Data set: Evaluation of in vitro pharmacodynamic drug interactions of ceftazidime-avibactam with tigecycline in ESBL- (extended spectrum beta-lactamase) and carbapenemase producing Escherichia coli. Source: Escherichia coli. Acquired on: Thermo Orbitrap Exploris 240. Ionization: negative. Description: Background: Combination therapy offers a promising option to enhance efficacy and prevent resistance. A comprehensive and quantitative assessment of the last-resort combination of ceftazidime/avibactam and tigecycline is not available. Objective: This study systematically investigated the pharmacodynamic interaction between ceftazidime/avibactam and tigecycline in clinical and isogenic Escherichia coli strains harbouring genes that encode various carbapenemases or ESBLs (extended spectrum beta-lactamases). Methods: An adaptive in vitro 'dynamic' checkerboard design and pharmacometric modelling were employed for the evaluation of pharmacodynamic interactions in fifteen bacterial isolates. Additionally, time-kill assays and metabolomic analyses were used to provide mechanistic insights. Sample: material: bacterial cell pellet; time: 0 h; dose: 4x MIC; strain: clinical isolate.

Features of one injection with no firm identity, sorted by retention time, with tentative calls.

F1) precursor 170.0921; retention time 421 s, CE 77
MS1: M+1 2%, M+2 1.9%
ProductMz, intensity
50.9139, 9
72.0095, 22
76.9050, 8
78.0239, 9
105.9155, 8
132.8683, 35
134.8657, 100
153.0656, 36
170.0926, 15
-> Losses from the precursor: NH3 to 153.0656.

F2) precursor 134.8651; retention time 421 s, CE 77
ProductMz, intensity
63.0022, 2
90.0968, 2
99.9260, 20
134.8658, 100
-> Likely inorganic or metal-containing ion. This scan alone may not settle the call. The spectrum may be mixed.

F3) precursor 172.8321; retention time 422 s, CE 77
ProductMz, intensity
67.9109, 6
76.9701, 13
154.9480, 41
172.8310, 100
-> Likely inorganic or metal-containing ion. This scan alone may not settle the call.

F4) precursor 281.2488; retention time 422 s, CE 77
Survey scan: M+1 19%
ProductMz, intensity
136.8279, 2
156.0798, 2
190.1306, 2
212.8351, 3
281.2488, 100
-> C18H33O2-; most likely C18H34O2 as [M-H]-. No structure assigned.

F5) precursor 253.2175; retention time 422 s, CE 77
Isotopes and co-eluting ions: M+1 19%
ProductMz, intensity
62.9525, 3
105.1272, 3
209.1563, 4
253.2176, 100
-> C16H29O2-; most likely C16H30O2 as [M-H]-. No structure assigned.

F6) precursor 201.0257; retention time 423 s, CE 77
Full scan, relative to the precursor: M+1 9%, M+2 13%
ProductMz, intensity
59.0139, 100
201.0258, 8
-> Tentative formulas, best first: C5H13O4S2-, score 0.13.

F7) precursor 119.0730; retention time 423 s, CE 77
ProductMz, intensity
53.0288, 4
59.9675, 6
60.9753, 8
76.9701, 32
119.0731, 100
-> Likely inorganic or metal-containing ion.

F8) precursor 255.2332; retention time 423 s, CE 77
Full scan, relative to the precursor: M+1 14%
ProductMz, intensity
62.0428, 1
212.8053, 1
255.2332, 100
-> The ion is C16H31O2-. This scan alone may not settle the call.

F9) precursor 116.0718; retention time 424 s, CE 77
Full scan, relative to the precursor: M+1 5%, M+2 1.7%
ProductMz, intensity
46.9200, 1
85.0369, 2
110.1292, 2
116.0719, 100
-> The ion is C5H10NO2-.

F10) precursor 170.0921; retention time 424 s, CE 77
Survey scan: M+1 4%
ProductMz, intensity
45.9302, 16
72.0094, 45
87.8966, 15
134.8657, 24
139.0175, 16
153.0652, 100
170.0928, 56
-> Losses from the precursor: NH3 to 153.0652.

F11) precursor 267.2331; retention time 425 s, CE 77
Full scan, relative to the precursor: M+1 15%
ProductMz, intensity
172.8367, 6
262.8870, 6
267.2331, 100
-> Tentative composition C17H31O2-. This scan alone may not settle the call.

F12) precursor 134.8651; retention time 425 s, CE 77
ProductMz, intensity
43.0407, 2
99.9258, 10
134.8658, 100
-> Likely inorganic or metal-containing ion. This scan alone may not settle the call. The spectrum may be mixed.

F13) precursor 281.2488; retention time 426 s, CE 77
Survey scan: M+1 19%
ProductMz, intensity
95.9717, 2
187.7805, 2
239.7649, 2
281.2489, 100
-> The ion is C18H33O2-.

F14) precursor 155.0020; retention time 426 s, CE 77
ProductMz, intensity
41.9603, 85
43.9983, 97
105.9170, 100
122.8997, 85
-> Likely inorganic or metal-containing ion.

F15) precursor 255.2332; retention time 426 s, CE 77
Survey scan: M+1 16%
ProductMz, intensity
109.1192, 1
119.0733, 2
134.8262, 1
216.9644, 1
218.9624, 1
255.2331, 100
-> The ion is C16H31O2-.

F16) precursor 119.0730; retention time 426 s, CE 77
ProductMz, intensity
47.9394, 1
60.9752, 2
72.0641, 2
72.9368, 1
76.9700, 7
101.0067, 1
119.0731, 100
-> Likely inorganic or metal-containing ion. This scan alone may not settle the call.

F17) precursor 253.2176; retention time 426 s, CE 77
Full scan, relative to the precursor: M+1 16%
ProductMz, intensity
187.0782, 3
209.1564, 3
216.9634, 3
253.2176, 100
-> C16H29O2-; most likely C16H30O2 as [M-H]-. No structure assigned.

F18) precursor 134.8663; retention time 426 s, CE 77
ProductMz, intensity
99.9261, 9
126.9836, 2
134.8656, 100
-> Likely inorganic or metal-containing ion. This scan alone may not settle the call. The spectrum may be mixed.

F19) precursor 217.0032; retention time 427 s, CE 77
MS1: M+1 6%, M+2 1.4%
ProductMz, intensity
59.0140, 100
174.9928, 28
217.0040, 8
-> Losses from the precursor: C2H2O to 174.9928. Tentative formulas, best first: C4H11O6P2-, score 0.15.

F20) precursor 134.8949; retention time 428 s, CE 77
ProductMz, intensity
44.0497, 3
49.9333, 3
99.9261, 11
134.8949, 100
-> Likely inorganic or metal-containing ion. This scan alone may not settle the call. The spectrum may be mixed.

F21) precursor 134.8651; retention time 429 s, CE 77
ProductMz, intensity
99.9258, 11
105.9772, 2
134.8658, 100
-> Likely inorganic or metal-containing ion. This scan alone may not settle the call. The spectrum may be mixed.

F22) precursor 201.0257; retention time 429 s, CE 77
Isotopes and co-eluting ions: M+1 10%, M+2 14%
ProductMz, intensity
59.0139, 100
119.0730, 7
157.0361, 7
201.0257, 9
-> Tentative formulas, best first: C5H13O4S2-, score 0.09.

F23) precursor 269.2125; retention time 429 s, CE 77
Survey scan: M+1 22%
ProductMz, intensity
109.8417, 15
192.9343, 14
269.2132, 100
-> Tentative composition C16H29O3-. This scan alone may not settle the call.

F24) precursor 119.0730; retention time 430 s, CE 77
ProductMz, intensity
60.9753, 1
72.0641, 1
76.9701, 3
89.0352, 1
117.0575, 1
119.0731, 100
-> Likely inorganic or metal-containing ion. This scan alone may not settle the call.

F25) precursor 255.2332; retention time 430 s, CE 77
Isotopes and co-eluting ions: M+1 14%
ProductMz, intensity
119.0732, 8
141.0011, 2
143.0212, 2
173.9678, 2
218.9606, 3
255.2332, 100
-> The ion is C16H31O2-. This scan alone may not settle the call.

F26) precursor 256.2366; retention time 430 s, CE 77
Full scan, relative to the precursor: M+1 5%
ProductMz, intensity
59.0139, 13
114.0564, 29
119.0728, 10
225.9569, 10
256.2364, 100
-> The ion is C16H31O2-. The selected precursor is its M+1 isotope peak.

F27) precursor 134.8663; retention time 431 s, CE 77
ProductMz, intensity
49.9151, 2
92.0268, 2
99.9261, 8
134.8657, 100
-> Likely inorganic or metal-containing ion. This scan alone may not settle the call. The spectrum may be mixed.

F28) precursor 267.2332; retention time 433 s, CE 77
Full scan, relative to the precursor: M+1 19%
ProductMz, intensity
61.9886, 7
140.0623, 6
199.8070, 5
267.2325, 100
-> Tentative composition C17H31O2-.

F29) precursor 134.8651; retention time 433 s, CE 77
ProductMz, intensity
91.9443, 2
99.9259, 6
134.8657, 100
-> Likely inorganic or metal-containing ion. This scan alone may not settle the call. The spectrum may be mixed.

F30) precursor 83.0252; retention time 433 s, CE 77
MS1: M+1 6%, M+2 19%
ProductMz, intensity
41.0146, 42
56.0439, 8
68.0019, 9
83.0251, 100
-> C3H3N2O-; most likely C3H4N2O as [M-H]-. No structure assigned.
Peak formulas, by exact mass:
m/z 68.0019 C2N2O-•
m/z 83.0251 precursor
Structure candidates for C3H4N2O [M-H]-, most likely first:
1,3-Dihydroimidazol-2-one, O=c1[nH]cc[nH]1 (0.28)
Cyanoacetamide, N#CCC(N)=O (0.04)
something else (0.68)

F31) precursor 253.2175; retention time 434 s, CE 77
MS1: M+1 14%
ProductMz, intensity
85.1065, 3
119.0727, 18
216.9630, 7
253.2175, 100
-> Tentative composition C16H29O2-.

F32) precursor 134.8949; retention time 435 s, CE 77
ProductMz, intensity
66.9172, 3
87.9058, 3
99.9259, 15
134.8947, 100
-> Likely inorganic or metal-containing ion. This scan alone may not settle the call. The spectrum may be mixed.

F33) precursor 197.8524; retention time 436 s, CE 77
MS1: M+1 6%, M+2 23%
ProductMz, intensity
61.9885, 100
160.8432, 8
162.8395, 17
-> Likely inorganic or metal-containing ion.

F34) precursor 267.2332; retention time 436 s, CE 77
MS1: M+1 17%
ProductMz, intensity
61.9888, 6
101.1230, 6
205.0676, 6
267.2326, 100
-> Tentative composition C17H31O2-.
